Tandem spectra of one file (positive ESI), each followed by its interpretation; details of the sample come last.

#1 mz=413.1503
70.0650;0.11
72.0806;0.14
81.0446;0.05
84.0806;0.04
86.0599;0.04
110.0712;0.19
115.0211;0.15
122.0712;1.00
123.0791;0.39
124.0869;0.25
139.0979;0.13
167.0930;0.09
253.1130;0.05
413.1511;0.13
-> Small ions: 167.0930 C7H11N4O+, 139.0979 C6H11N4+, 124.0869 C6H10N3+, 122.0712 C6H8N3+, 110.0712 C5H8N3+, 81.0446 C4H5N2+, 72.0806 C4H10N+, 70.0650 C4H8N+. Commonly read as 110.0712 (histidine immonium), though other structures fit. Formula candidates: C17H25N4O6S+ (score 0.17, explains 100%). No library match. Eluted at 130 s.

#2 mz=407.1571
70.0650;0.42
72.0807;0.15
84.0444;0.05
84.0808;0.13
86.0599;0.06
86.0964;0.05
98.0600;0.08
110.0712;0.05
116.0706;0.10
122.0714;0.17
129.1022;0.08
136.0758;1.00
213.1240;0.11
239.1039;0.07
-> Ion formula probably C18H23N4O7+. Eluted at 130 s.
Peaks: 70.0650 C4H8N+ | 72.0807 C4H10N+ | 84.0444 C4H6NO+ | 84.0808 C5H10N+ | 86.0599 C4H8NO+ | 86.0964 C5H12N+ | 98.0600 C5H8NO+ | 110.0712 C5H8N3+ | 116.0706 C5H10NO2+ | 122.0714 C6H8N3+ | 129.1022 C6H13N2O+ | 136.0758 C8H10NO+ | 213.1240 C10H17N2O3+

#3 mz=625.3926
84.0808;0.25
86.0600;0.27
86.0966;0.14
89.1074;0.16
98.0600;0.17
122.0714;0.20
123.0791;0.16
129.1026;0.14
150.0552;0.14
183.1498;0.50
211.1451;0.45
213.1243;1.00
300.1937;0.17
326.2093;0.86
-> Ion formula probably C30H53N6O8+. Eluted at 134 s.
Chance of each structure for C30H52N6O8 [M+H]+: COC(=O)C=CC(CC(C)C)NC(=O)CCC(NC(=O)C(CC(C)C)NC(=O)C(CC(C)C)C(=O)NC(=O)C(C)N)C(N)=O 20% | not listed 80%
Peaks: 84.0808 C5H10N+ | 86.0600 C4H8NO+ | 86.0966 C5H12N+ | 89.1074 C4H13N2+ | 98.0600 C5H8NO+ | 122.0714 C6H8N3+ | 123.0791 C6H9N3+• | 129.1026 C6H13N2O+ | 150.0552 C8H8NO2+ | 183.1498 C10H19N2O+ | 211.1451 C11H19N2O2+ | 213.1243 C10H17N2O3+

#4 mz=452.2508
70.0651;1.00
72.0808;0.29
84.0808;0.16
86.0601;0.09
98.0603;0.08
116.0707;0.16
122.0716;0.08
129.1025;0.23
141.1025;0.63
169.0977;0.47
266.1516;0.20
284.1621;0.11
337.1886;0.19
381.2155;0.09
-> Ion formula probably C21H34N5O6+. Eluted at 135 s.
Chance of each structure for C21H33N5O6 [M+H]+: CC(NC(=O)C1CCCN1C(=O)C(C)NC(=O)C1CCCN1)C(=O)N1CCCC1C(=O)O (in silico) 8% | CC(N)C(=O)N1CCCC1C(=O)NC(C)C(=O)N1CCCC1C(=O)N1CCCC1C(=O)O (in silico) 3% | not listed 89%
Peaks: 70.0651 C4H8N+ | 72.0808 C4H10N+ | 84.0808 C5H10N+ | 86.0601 C4H8NO+ | 98.0603 C5H8NO+ | 116.0707 C5H10NO2+ | 122.0716 C6H8N3+ | 129.1025 C6H13N2O+ | 141.1025 C7H13N2O+ | 169.0977 C8H13N2O2+ | 266.1516 C15H22O4+• | 284.1621 C15H24O5+• | 337.1886 C18H27NO5+•

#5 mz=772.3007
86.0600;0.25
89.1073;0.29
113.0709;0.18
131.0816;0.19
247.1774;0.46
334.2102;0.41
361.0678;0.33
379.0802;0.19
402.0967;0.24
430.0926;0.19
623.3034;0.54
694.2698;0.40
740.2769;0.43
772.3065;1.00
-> Small ions: 131.0816 C5H11N2O2+, 113.0709 C5H9N2O+, 89.1073 C4H13N2+, 86.0600 C4H8NO+. No formula scored well. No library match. Eluted at 137 s.

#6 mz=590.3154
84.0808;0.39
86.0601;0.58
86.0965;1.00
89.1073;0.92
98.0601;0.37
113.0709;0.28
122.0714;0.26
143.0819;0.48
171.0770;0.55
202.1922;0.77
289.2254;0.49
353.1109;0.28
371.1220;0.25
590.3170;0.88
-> Small ions: 171.0770 C7H11N2O3+, 143.0819 C6H11N2O2+, 122.0714 C6H8N3+, 113.0709 C5H9N2O+, 98.0601 C5H8NO+, 89.1073 C4H13N2+, 86.0965 C5H12N+, 86.0601 C4H8NO+, 84.0808 C5H10N+. Commonly read as 86.0965 (leucine or isoleucine immonium), 84.0808 (lysine or pipecolate immonium), though other structures fit. No formula scored well. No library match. Eluted at 137 s.

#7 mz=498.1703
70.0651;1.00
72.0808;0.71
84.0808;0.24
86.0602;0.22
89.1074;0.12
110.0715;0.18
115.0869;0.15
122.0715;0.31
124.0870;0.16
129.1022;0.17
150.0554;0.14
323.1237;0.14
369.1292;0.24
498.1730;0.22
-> [M+Na]+ of C19H29N3O11; a weak lead is (anNAM)-Ae, CC(=O)NC1C2OCC(O2)C(O)C1OC(C)C(=O)NC(C)C(=O)NC(CCC(=O)O)C(=O)O or something close to it. Likely class: Carboxylic acids and derivatives. This ion alone may not settle the call. Eluted at 138 s.
Peaks: 70.0651 C4H8N+ | 72.0808 C4H10N+ | 84.0808 C5H10N+ | 86.0602 C4H8NO+ | 89.1074 C4H13N2+ | 110.0715 C5H8N3+ | 115.0869 C5H11N2O+ | 122.0715 C6H8N3+ | 124.0870 C6H10N3+ | 129.1022 C6H13N2O+ | 150.0554 C8H8NO2+ | 323.1237 C15H19N2O6+ | 369.1292 C16H21N2O8+ | 498.1730 precursor

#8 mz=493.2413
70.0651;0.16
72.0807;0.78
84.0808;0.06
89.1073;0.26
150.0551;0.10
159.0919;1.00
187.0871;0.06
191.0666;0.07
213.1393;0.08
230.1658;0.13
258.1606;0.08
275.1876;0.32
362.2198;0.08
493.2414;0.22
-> Small ions: 159.0919 C10H11N2+, 89.1073 C4H13N2+, 84.0808 C5H10N+, 72.0807 C4H10N+, 70.0651 C4H8N+. Commonly read as 159.0919 (tryptophan immonium), 70.0651 (proline immonium), though other structures fit. Formula candidates: C22H33N6O7+ (score 0.13, explains 100%). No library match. Eluted at 139 s.

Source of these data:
Source: Burkholderia
MS platform: Orbitrap ID-X
Sample: extract: XAD resin; method: Orbitrap ID-X LC-MS/MS
Data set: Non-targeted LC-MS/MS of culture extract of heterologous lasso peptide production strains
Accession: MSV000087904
